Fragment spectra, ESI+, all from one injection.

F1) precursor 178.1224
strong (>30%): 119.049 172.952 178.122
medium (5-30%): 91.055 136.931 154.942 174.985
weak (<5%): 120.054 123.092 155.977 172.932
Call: Ion formula probably C11H16NO+. Elutes at 1.0 min.

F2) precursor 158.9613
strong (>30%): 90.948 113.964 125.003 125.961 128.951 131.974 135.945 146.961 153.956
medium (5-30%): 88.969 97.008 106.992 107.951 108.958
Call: Likely inorganic or metal-containing ion. Elutes at 0.9 min.

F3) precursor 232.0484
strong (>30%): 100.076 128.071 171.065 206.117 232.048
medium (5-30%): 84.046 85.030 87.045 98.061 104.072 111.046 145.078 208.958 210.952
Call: By mass alone: 100.076 C5H10NO+. Elutes at 1.0 min.

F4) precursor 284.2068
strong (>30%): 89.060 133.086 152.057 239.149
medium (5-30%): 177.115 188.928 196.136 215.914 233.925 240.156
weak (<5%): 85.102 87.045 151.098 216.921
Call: Ion formula probably C12H30NO6+. Elutes at 0.9 min.
Candidates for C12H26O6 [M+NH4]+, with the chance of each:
3,6,9,12,15-Pentaoxaheptadecan-1-ol, CCOCCOCCOCCOCCOCCO 26%
something else 74%
Peaks:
m/z 239.149 C10H23O6+ (loss of C2H7N)
m/z 89.060 C4H9O2+ (loss of C8H21NO4)

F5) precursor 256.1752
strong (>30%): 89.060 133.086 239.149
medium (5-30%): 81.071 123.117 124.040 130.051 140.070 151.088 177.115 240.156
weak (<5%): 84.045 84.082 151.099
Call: Likely pentaethylene glycol, OCCOCCOCCOCCOCCO (C10H22O6, [M+NH4]+). Elutes at 1.0 min.
Candidates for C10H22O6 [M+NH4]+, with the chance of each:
pentaethylene glycol, OCCOCCOCCOCCOCCO 79%
something else 21%
Peaks:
m/z 239.149 C10H23O6+ (loss of NH3)
m/z 123.117 C9H15+ (loss of CH11NO6)
m/z 89.060 C4H9O2+ (loss of C6H17NO4)

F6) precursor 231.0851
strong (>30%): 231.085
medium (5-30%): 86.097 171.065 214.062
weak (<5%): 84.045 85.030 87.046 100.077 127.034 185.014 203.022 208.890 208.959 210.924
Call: Ion formula probably C9H12N4NaO2+. A better scan would help confirm this. Elutes at 0.9 min.

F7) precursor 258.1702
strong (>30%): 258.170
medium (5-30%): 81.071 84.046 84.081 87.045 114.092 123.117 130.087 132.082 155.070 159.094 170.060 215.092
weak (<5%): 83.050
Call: Ion formula probably C13H24NO4+. Elutes at 1.0 min.
Peaks:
m/z 258.170 precursor
m/z 130.087 C6H12NO2+ (loss of C7H12O2)
m/z 123.117 C9H15+ (loss of C4H9NO4)
m/z 114.092 C6H12NO+ (loss of C7H12O3)
m/z 87.045 C4H7O2+ (loss of C9H17NO2)
m/z 84.081 C5H10N+ (loss of C8H14O4)
m/z 84.046 C4H6NO+ (loss of C9H18O3)
m/z 83.050 C5H7O+ (loss of C8H17NO3)

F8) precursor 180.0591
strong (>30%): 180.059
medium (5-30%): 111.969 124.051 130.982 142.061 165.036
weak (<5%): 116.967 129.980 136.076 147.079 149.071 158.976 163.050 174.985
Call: No confident match or formula. Elutes at 0.9 min.

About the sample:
Source: Homo sapiens
Mass spectrometer: Q Exactive
Study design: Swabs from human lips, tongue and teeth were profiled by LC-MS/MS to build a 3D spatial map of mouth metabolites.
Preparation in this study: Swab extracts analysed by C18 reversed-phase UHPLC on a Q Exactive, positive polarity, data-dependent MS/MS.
Material: mouth swab
Method: C18 RP-UHPLC, Q Exactive, positive mode
Data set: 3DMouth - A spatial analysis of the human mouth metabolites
Tags: Human, Swab, Mouth, Teeth
Repository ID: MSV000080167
